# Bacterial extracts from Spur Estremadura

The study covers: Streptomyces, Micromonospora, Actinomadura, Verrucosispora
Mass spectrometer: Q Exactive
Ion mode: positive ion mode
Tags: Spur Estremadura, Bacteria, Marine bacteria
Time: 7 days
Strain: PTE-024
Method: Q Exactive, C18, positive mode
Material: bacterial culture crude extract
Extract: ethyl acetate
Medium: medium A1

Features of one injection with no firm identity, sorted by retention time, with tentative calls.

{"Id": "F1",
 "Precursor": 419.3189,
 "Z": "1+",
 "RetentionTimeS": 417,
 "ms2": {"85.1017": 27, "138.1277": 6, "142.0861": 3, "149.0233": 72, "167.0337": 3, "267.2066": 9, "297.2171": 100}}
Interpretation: Small ions: 138.1277 C9H16N+, 85.1017 C6H13+.

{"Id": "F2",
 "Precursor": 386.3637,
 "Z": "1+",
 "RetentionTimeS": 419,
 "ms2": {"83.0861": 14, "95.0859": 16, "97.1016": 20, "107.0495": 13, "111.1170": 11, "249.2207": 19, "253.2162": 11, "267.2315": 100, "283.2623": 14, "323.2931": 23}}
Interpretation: Candidate ion formulas, none certain: C23H48NO3+, score 0.39. Small ions: 111.1170 C8H15+, 107.0495 C7H7O+, 97.1016 C7H13+, 95.0859 C7H11+, 83.0861 C6H11+.

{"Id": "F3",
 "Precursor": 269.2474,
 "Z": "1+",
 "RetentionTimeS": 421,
 "ms2": {"81.0704": [55, "C6H9+"], "83.0861": [34, "C6H11+"], "95.0860": [73, "C7H11+"], "97.1016": [30, "C7H13+"], "109.1014": [40, "C8H13+"], "121.1015": [19, "C9H13+"], "123.1171": [22, "C9H15+"], "228.1425": 17, "228.2319": 49, "269.2475": [100, "C17H33O2+ precursor"]}}
Interpretation: Likely formula C17H32O2 ([M+H]+, ion C17H33O2+). Confidence 0.81.

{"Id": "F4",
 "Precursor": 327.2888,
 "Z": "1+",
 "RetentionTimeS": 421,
 "ms2": {"81.0704": [21, "C6H9+"], "83.0861": [22, "C6H11+"], "95.0860": [28, "C7H11+"], "97.1016": [23, "C7H13+"], "98.9846": 100, "109.1015": [24, "C8H13+"], "123.1170": [16, "C9H15+"], "174.9921": 22, "217.1948": 13, "309.2786": [35, "C20H37O2+ (loss of H2O)"]}}
Interpretation: Likely formula C20H38O3 ([M+H]+, ion C20H39O3+). Confidence 0.83.

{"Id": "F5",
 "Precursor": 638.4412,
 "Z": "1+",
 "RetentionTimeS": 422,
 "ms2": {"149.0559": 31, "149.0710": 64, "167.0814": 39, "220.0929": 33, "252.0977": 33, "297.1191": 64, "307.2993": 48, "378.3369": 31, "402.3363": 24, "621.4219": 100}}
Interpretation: Not annotated.

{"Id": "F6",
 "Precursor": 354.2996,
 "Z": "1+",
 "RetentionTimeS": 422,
 "ms2": {"81.0704": [22, "C6H9+"], "95.0860": [23, "C7H11+"], "99.0808": [20, "C6H11O+"], "105.0702": [19, "C8H9+"], "151.1117": [21, "C10H15O+"], "161.1322": [19, "C12H17+"], "179.1429": [22, "C12H19O+"], "219.1745": 26, "277.2160": [100, "C18H29O2+ (loss of C3H11NO)"], "309.2429": [34, "C19H33O3+ (loss of C2H7N)"]}}
Interpretation: Tentatively the lipid FA 21:3;O (C21H36O3, [M+NH4]+). Confidence 0.59.

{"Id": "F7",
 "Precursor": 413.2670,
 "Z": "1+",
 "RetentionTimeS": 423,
 "ms2": {"95.0859": [14, "C7H11+"], "116.0708": 4, "131.0493": [7, "C9H7O+"], "155.1067": 4, "197.1171": [15, "C11H17O3+"], "225.1120": [26, "C12H17O4+"], "285.1483": [100, "C18H21O3+"], "381.2749": 5, "395.2580": [4, "C26H35O3+ (loss of H2O)"], "413.2681": [13, "C26H37O4+ precursor"]}}
Interpretation: Tentative composition C26H37O4+. Confidence 0.51.

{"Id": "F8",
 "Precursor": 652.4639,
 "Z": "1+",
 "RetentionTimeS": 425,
 "ms2": {"149.0553": [26, "C4H9N2O4+"], "149.0704": [76, "C8H9N2O+"], "167.0813": [42, "C8H11N2O2+"], "220.0925": [37, "C7H14N3O5+"], "252.0975": [40, "C11H14N3O4+"], "297.1189": [68, "C12H17N4O5+"], "321.3147": [53, "C22H41O+"], "392.3518": [30, "C25H46NO2+"], "416.3517": [26, "C27H46NO2+"], "635.4373": [100, "C34H59N4O7+ (loss of NH3)"]}}
Interpretation: Tentative composition C34H62N5O7+. Another ion of the same compound would help confirm this. Confidence 0.88.

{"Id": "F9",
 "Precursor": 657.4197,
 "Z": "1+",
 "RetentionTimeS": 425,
 "ms2": {"149.0557": [5, "C4H9N2O4+"], "156.0654": [9, "C7H10NO3+"], "174.0756": [5, "C7H12NO4+"], "184.0602": [8, "C8H10NO4+"], "202.0694": [4, "C6H13NNaO5+"], "509.3705": 14, "568.4079": 39, "622.3824": 7, "640.3900": [5, "C34H55N3NaO7+ (loss of NH3)"], "657.4192": [100, "C34H58N4NaO7+ precursor"]}}
Interpretation: Likely formula C34H58N4O7 ([M+Na]+, ion C34H58N4NaO7+). Likely class: Peptidomimetics. Another ion of the same compound would help confirm this. Confidence 0.88.

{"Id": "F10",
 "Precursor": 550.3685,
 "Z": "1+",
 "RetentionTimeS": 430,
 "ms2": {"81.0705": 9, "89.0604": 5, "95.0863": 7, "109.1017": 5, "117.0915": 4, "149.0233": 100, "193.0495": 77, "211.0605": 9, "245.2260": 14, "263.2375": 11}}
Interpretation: Candidate ion formulas, none certain: C28H57NO5PS+, score 0.10. Small ions: 95.0863 C7H11+, 81.0705 C6H9+.

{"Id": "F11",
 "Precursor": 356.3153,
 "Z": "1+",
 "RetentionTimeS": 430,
 "ms2": {"81.0705": [19, "C6H9+"], "83.0861": [28, "C6H11+"], "95.0860": [20, "C7H11+"], "97.1016": [30, "C7H13+"], "109.1014": [16, "C8H13+"], "111.1171": [18, "C8H15+"], "135.1169": [17, "C10H15+"], "303.3043": 20, "321.3143": 28, "338.3414": 100}}
Interpretation: The ion is C21H42NO3+. Confidence 1.00.

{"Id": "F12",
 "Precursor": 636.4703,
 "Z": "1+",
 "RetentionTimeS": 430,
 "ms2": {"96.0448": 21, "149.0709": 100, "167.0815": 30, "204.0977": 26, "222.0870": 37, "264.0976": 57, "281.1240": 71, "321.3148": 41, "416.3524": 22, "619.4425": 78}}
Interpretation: Losses from the precursor: NH3 to 619.4425. Small ions: 96.0448 C5H6NO+.

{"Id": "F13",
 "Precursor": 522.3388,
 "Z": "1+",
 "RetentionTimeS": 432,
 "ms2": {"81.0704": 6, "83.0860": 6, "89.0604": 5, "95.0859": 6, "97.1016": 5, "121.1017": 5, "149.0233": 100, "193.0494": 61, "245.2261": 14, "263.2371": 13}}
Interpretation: Small ions: 95.0859 C7H11+, 89.0604 C4H9O2+, 83.0860 C6H11+, 81.0704 C6H9+.

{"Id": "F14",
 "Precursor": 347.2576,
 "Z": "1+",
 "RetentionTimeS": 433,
 "ms2": {"83.0861": [46, "C6H11+"], "125.1325": [50, "C9H17+"], "163.1114": [6, "C11H15O+"], "179.9939": 4, "191.1067": [17, "C12H15O2+"], "199.1484": [6, "C15H19+"], "217.1583": [6, "C15H21O+"], "245.1534": [20, "C16H21O2+"], "315.2316": [100, "C21H31O2+ (loss of CH4O)"], "347.2558": [40, "C22H35O3+ precursor"]}}
Interpretation: Likely formula C22H34O3 ([M+H]+, ion C22H35O3+). Confidence 0.86.
Ranked candidates for C22H34O3 [M+H]+: Volemolide, COC12CCC3(C)C(CCC3C(C)C=CC(C)C(C)C)C1=CC(=O)O2: 0.10; something else: 0.90

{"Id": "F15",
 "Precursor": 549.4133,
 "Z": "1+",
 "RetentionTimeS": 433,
 "ms2": {"81.0705": [7, "C6H9+"], "95.0860": [9, "C7H11+"], "127.1121": [8, "C8H15O+"], "155.1431": [11, "C10H19O+"], "190.1075": 8, "355.2839": 21, "377.2661": [18, "C21H38NaO4+"], "383.3145": 10, "405.2961": [10, "C23H42NaO4+"], "549.4134": [100, "C31H58NaO6+ precursor"]}}
Interpretation: Likely formula C31H58O6 ([M+Na]+, ion C31H58NaO6+). Likely class: Glycerolipids. Confidence 0.75.

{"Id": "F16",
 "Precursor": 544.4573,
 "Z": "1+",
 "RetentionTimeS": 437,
 "ms2": {"95.0859": [27, "C7H11+"], "115.0755": [21, "C6H11O2+"], "127.1118": [23, "C8H15O+"], "155.1430": [36, "C10H19O+"], "225.0757": 61, "295.2008": 22, "296.2045": 25, "326.2148": 20, "355.2838": [100, "C21H39O4+"], "383.3151": [53, "C23H43O4+"]}}
Interpretation: Likely formula C31H58O6 ([M+NH4]+, ion C31H62NO6+). Likely class: Glycerolipids. Confidence 1.00.

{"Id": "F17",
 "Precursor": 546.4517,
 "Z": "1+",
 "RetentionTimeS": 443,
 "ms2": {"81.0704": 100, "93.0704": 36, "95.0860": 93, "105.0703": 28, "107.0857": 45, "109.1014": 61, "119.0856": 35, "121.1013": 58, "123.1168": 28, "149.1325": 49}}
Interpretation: Candidate ion formulas, none certain: C34H60NO4+, score 0.89. Assuming C34H60NO4+: fragment formulas: 149.1325 C11H17+, 123.1168 C9H15+, 121.1013 C9H13+, 119.0856 C9H11+, 109.1014 C8H13+, 107.0857 C8H11+, 105.0703 C8H9+, 95.0860 C7H11+, 93.0704 C7H9+, 81.0704 C6H9+.

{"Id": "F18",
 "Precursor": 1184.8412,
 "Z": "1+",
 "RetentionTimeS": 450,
 "ms2": {"83.0863": [5, "C6H11+"], "85.1016": [17, "C6H13+"], "87.0446": [26, "C4H7O2+"], "89.0602": [100, "C4H9O2+"], "97.1017": [6, "C7H13+"], "117.0914": [14, "C6H13O2+"], "131.0702": [4, "C6H11O3+"], "133.0860": [56, "C6H13O3+"], "177.1122": [12, "C8H17O4+"], "313.3118": 3}}
Interpretation: Likely formula C58H118O22 ([M+NH4]+, ion C58H122NO22+). Confidence 0.74.
Ranked candidates for C58H118O22 [M+NH4]+: CCCCCCCCCCCCCCCCOCCOCCOCCOCCOCCOCCOCCOCCOCCOCCOCCOCCOCCOCCOCCOCCOCCOCCOCCOCCOCCO: 0.21; something else: 0.79

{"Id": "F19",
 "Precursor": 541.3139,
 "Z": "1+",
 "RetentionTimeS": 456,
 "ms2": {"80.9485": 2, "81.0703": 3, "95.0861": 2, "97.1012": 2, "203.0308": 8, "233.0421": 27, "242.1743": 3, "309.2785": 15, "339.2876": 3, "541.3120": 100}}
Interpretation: Small ions: 97.1012 C7H13+, 95.0861 C7H11+, 81.0703 C6H9+.

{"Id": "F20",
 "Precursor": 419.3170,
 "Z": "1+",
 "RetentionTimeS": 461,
 "ms2": {"85.1017": [38, "C6H13+"], "89.0602": 15, "121.0647": 2, "127.1481": 3, "133.0859": 5, "149.0233": [100, "C8H5O3+"], "167.0342": 4, "195.1227": 3, "378.3347": 8}}
Interpretation: Likely formula C26H42O4 ([M+H]+, ion C26H43O4+). Likely class: Benzene and substituted derivatives. Confidence 0.97.
Ranked candidates for C26H42O4 [M+H]+: Diisononyl phthalate, CC(C)CCCCCCOC(=O)c1ccccc1C(=O)OCCCCCCC(C)C: 0.30; Bis(3,5,5-trimethylhexyl) phthalate, CC(CCOC(=O)c1ccccc1C(=O)OCCC(C)CC(C)(C)C)CC(C)(C)C: 0.06; Dinonyl phthalate, CCCCCCCCCOC(=O)c1ccccc1C(=O)OCCCCCCCCC: 0.05; something else: 0.59

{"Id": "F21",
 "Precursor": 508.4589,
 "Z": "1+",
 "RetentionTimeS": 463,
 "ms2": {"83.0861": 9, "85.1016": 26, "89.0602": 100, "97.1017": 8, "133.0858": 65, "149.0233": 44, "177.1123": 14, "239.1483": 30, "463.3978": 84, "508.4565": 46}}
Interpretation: Small ions: 97.1017 C7H13+, 89.0602 C4H9O2+, 85.1016 C6H13+, 83.0861 C6H11+. Possible markers: 89.0602 (polyethylene glycol unit).

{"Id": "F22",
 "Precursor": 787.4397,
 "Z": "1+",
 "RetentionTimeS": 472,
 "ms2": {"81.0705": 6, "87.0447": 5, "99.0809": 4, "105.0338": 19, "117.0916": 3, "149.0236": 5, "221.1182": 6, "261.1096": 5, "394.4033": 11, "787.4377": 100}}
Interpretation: Small ions: 117.0916 C6H13O2+, 99.0809 C6H11O+, 87.0447 C4H7O2+, 81.0705 C6H9+.

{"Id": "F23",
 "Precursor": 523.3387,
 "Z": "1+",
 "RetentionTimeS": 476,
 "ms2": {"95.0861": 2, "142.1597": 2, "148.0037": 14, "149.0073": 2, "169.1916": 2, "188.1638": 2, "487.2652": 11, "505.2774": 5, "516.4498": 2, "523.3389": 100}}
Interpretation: Small ions: 142.1597 C9H20N+, 95.0861 C7H11+.

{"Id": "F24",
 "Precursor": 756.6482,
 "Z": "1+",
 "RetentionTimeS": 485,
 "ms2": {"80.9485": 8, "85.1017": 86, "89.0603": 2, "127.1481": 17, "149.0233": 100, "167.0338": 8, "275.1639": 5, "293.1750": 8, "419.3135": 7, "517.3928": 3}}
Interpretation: Small ions: 127.1481 C9H19+, 85.1017 C6H13+.

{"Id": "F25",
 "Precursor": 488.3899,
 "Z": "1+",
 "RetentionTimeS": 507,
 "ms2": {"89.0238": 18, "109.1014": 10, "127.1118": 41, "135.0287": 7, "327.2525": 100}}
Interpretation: Small ions: 109.1014 C8H13+, 89.0238 C3H5O3+.

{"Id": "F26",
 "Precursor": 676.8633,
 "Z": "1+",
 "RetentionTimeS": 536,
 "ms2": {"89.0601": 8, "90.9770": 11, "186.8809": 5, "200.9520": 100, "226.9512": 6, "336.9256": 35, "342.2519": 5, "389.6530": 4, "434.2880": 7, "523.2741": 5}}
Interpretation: Reads as inorganic or metal-containing ion. Confidence 0.80.

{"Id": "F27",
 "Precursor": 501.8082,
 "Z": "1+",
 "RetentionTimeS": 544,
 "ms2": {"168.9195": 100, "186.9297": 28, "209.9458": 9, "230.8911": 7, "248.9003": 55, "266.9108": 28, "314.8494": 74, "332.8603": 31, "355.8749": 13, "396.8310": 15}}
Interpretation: Reads as inorganic or metal-containing ion. Confidence 0.80.
